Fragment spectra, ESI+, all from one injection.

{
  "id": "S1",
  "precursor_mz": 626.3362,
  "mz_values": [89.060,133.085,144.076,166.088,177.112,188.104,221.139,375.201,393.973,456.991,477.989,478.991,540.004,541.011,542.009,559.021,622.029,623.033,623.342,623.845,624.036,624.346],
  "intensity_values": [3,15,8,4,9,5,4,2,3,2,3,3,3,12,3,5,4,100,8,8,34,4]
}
Best ion formula, uncertain: C31H44N7O7+. Retention 2.4 min.

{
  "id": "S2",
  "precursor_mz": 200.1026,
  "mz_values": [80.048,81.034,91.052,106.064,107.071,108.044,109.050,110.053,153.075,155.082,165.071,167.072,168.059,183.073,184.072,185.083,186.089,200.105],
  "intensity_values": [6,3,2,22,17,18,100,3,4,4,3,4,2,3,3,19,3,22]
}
Best ion formula, uncertain: C8H14N3O3+. A better scan would help confirm this. Estimated probability 0.61. Retention 3.7 min.
Peak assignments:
80.048: C5H6N+
106.064: C7H8N+
107.071: C4H11O3+
108.044: C6H6NO+
155.082: C7H11N2O2+
200.105: C8H14N3O3+ (precursor)

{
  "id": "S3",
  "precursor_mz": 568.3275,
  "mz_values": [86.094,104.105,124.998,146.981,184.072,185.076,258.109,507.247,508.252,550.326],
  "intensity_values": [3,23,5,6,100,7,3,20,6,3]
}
Tentatively the lipid PC 18:1;O2 (C26H50NO10P, [M+H]+). A better scan would help confirm this. Estimated probability 0.77. Retention 5.3 min.
Peak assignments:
104.105: C5H14NO+
124.998: C2H6O4P+
184.072: C5H15NO4P+

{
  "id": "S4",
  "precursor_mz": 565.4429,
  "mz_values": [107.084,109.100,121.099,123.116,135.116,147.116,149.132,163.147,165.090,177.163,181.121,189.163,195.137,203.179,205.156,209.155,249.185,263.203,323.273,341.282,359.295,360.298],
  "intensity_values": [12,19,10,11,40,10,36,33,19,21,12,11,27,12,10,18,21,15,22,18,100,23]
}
Best ion formula, uncertain: C34H61O6+. Estimated probability 0.67. Retention 6.7 min.
Peak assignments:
107.084: C8H11+
109.100: C8H13+
123.116: C9H15+
135.116: C10H15+
147.116: C11H15+
149.132: C11H17+
163.147: C12H19+
165.090: C10H13O2+
177.163: C13H21+
181.121: C11H17O2+
189.163: C14H21+
195.137: C12H19O2+
203.179: C15H23+
209.155: C13H21O2+
249.185: C16H25O2+
263.203: C17H27O2+
359.295: C24H39O2+

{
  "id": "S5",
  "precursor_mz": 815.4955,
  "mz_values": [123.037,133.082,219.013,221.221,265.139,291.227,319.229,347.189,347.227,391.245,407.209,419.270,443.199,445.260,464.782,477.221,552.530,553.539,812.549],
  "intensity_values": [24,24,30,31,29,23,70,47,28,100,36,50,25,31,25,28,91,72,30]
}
[M+Na]+ of C44H72O12; best candidate, uncertain: CCC(C(=O)O)C1CCC(C)C(C(C)C(O)C(C)C(=O)C(CC)C2OC3(C=CC(OC(C)=O)C4(CCC(C)(C5CCC(O)(CC)C(C)O5)O4)O3)C(C)CC2C)O1. Estimated probability 0.50. Retention 6.9 min.
Ranked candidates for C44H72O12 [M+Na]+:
50% CCC(C(=O)O)C1CCC(C)C(C(C)C(O)C(C)C(=O)C(CC)C2OC3(C=CC(OC(C)=O)C4(CCC(C)(C5CCC(O)(CC)C(C)O5)O4)O3)C(C)CC2C)O1
50% other
Peak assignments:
265.139: C13H22NaO4+
291.227: C17H32NaO2+
319.229: C20H31O3+
347.189: C20H27O5+
407.209: C22H31O7+
553.539: C39H69O+

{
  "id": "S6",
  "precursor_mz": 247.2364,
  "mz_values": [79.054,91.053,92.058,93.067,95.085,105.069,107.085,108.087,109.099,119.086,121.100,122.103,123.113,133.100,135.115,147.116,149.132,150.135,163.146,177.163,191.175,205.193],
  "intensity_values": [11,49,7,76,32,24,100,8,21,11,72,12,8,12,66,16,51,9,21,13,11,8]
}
Best ion formula, uncertain: C16H32Na+. Estimated probability 0.82. Retention 7.1 min.

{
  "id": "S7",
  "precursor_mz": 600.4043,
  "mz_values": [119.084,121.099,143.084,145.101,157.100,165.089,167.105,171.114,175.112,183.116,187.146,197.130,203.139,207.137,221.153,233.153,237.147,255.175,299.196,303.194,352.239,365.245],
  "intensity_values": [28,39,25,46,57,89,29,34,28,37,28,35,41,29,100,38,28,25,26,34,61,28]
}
Tentatively the lipid LPC 24:4 (C32H58NO7P, [M+H]+). A better scan would help confirm this. Estimated probability 0.65. Retention 9.0 min.
Peak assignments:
119.084: C9H11+
121.099: C9H13+
143.084: C11H11+
145.101: C11H13+
157.100: C12H13+
165.089: C10H13O2+
167.105: C10H15O2+
175.112: C12H15O+
187.146: C14H19+
197.130: C8H22O3P+
207.137: C13H19O2+
221.153: C14H21O2+
233.153: C15H21O2+
237.147: C14H21O3+
299.196: C13H32O5P+
303.194: C19H27O3+
365.245: C18H38O5P+

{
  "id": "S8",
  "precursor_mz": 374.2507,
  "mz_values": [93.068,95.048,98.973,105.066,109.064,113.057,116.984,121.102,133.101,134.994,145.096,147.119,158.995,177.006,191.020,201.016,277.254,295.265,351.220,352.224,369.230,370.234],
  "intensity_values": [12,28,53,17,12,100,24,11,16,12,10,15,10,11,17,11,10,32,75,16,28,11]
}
Best ion formula, uncertain: C19H36NO6+. A better scan would help confirm this. Some main peaks are unassigned, so the spectrum may be mixed. Retention 9.5 min.

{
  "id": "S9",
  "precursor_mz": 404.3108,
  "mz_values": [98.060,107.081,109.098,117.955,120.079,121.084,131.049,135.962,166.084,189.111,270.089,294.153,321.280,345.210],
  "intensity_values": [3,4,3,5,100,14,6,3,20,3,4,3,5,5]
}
[M+H]+ of C25H41NO3; probably Phe-C16:0, CCCCCCCCCCCCCCCC(=O)NC(Cc1ccccc1)C(=O)O or a near isomer. Estimated probability 0.79. Retention 9.8 min.
Ranked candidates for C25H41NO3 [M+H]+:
79% Phe-C16:0, CCCCCCCCCCCCCCCC(=O)NC(Cc1ccccc1)C(=O)O
21% other
Peak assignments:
120.079: C8H10N+
131.049: C9H7O+
166.084: C9H12NO2+
321.280: C21H37O2+

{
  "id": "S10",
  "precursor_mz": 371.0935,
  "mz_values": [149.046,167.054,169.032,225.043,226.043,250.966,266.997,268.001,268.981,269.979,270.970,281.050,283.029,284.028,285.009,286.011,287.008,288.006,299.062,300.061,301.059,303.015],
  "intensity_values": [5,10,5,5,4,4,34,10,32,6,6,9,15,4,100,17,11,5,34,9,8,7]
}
Likely siloxane background ion. Estimated probability 0.95. Retention 10.0 min.

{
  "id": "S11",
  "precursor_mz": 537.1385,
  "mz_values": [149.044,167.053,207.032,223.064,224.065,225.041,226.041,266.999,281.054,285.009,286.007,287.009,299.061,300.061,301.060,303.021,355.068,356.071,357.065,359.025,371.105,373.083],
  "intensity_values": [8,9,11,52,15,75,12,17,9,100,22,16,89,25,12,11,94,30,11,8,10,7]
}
Likely siloxane background ion. Estimated probability 0.95. Retention 10.1 min.

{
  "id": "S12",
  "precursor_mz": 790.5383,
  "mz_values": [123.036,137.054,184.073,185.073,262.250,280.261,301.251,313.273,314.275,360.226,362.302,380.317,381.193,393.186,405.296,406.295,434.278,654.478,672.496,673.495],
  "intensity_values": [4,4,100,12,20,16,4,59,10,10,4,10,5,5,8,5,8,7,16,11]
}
Ion C45H77NO8P+, likely [M]+ of C45H77NO8P; structure open. Estimated probability 0.73. Retention 11.0 min.
Peak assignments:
184.073: C5H15NO4P+
262.250: C18H32N+
280.261: C18H34NO+
313.273: C19H37O3+
360.226: C18H35NO4P+
380.317: C23H42NO3+
406.295: C24H40NO4+

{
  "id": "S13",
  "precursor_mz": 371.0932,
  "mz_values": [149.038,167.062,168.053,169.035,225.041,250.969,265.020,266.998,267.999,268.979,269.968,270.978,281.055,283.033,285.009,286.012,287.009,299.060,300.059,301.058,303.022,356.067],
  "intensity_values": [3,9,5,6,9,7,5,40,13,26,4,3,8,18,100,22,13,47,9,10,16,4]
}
Likely siloxane background ion. Estimated probability 0.95. Retention 11.4 min.

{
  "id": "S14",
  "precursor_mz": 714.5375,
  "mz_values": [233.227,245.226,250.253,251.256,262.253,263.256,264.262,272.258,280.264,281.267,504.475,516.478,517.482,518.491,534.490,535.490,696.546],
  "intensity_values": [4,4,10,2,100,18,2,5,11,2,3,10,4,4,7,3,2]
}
Best ion formula, uncertain: C36H76NO12+. This spectrum alone may not be enough to confirm it. Estimated probability 0.59. Retention 12.3 min.
Peak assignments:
233.227: C17H29+
245.226: C18H29+
250.253: C17H32N+
262.253: C18H32N+
272.258: C16H34NO2+
280.264: C18H34NO+
516.478: C34H62NO2+
534.490: C34H64NO3+

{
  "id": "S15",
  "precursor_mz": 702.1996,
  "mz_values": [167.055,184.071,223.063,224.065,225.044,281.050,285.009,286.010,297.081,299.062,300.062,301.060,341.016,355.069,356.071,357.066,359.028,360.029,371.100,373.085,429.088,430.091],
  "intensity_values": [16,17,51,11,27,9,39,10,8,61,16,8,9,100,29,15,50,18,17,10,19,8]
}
Likely siloxane background ion. Estimated probability 0.95. Retention 12.6 min.

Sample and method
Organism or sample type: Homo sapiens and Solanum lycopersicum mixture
MS platform: maXis
Study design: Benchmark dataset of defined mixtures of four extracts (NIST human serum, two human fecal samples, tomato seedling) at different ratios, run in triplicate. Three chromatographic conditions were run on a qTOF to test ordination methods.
Sample: serum percent: 25; material: mixture of human serum (NIST SRM 1950), human fecal extracts and tomato seedling extract; extract: 70/30 methanol/water, SPE Oasis HLB
Study: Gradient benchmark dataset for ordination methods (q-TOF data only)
